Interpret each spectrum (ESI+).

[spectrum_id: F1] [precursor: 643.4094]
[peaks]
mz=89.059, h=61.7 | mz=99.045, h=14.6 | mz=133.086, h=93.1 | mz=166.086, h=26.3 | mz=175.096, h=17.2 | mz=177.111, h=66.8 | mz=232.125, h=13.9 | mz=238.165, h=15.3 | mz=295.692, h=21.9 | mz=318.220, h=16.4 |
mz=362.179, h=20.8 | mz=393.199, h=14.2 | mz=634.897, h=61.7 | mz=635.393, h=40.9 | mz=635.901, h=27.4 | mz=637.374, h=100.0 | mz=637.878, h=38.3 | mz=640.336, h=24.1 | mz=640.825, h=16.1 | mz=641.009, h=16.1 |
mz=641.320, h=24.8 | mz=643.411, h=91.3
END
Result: Small ions: 133.086 C6H13O3+, 99.045 C5H7O2+, 89.059 C4H9O2+. Formula: undetermined. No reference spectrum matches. Retention time: 3.7 min.

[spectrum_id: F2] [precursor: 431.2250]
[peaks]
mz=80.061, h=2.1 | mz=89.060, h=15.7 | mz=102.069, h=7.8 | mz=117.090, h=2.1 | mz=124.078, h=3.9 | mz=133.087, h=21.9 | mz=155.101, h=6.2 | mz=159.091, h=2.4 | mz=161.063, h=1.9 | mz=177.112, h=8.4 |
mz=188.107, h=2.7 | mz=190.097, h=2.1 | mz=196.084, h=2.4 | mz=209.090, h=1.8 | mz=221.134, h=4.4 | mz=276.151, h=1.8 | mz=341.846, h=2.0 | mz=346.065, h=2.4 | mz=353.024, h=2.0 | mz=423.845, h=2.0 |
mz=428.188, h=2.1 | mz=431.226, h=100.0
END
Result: Ion formula C19H36NaO9+; adduct and structure open. This ion alone may not settle the call. Retention time: 3.7 min.

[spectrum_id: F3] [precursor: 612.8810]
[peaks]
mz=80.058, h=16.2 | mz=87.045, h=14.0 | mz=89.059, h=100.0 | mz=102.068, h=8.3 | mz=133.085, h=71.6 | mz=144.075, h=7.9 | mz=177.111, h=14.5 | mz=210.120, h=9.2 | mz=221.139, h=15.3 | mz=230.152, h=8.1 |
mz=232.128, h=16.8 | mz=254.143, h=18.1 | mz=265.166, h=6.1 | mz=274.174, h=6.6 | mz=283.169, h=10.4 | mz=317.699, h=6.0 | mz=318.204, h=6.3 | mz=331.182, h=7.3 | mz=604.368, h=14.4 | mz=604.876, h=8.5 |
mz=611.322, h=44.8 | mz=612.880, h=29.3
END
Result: Small ions: 89.059 C4H9O2+, 87.045 C4H7O2+. Formula: undetermined. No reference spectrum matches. Retention time: 3.6 min.

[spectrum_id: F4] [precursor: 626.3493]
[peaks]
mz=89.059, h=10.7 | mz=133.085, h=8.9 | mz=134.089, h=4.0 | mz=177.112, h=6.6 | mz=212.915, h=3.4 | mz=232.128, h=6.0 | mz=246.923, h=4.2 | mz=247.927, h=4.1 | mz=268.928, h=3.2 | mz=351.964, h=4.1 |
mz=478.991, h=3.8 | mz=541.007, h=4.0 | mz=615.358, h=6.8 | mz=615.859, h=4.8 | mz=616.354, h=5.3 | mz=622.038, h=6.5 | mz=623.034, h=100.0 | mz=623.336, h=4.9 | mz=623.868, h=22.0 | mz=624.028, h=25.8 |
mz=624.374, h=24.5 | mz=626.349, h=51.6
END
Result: Tentative composition C30H53NNaO11+. This ion alone may not settle the call. Much of the strong signal is not assigned to this ion. Retention time: 3.6 min.

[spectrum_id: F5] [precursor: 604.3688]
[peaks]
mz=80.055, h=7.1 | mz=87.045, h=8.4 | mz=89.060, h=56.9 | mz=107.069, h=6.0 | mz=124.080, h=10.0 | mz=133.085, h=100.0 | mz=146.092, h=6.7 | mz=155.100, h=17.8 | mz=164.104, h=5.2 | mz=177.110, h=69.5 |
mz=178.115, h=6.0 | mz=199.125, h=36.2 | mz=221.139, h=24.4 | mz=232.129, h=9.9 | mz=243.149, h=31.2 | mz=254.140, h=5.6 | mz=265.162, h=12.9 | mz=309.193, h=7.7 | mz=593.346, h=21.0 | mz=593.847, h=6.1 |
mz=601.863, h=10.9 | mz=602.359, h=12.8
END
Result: Tentative composition C30H54NO11+. A better scan would help confirm this. Retention time: 3.6 min.

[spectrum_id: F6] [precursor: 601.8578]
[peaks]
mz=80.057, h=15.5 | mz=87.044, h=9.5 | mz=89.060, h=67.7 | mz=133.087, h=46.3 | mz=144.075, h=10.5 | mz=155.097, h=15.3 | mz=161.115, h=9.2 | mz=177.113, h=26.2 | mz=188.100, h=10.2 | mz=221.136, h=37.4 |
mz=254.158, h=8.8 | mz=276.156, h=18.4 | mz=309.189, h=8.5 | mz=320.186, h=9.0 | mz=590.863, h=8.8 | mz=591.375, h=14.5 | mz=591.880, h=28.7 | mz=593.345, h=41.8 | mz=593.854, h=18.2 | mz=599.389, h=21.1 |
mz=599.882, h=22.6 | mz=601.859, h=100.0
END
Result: Small ions: 89.060 C4H9O2+, 87.044 C4H7O2+. Formula: undetermined. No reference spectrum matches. Retention time: 3.6 min.

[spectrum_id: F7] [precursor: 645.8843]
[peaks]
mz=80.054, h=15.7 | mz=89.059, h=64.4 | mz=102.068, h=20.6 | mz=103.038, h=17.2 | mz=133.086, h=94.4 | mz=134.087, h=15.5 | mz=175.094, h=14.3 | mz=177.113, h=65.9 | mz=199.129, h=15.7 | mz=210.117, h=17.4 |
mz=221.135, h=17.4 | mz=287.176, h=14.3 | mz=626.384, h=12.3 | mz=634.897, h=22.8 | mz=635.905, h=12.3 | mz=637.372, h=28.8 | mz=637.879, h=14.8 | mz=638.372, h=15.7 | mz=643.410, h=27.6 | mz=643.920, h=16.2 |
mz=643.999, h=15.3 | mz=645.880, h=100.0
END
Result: Small ions: 133.086 C6H13O3+, 103.038 C4H7O3+, 89.059 C4H9O2+. Formula: undetermined. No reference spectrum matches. Retention time: 3.7 min.

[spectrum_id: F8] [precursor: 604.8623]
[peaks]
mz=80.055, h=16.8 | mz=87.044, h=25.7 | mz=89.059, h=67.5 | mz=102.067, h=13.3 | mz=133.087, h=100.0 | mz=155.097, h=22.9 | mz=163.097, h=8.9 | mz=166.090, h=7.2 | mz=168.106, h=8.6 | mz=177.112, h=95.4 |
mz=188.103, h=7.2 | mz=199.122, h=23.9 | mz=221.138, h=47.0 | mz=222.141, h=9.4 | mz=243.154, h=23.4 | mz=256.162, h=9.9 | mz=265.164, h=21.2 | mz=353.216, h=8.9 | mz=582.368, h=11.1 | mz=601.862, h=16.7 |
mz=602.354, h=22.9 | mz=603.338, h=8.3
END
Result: Small ions: 89.059 C4H9O2+, 87.044 C4H7O2+. Formula: undetermined. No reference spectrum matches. Retention time: 3.6 min.

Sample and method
Species: Homo sapiens
Mass spectrometer: maXis
Study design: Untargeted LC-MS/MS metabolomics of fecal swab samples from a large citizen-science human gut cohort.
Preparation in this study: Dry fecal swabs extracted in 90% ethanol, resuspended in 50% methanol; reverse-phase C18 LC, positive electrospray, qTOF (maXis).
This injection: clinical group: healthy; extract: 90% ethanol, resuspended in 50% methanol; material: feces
Title: AmericanGut3K dataset
Tags: Fecal
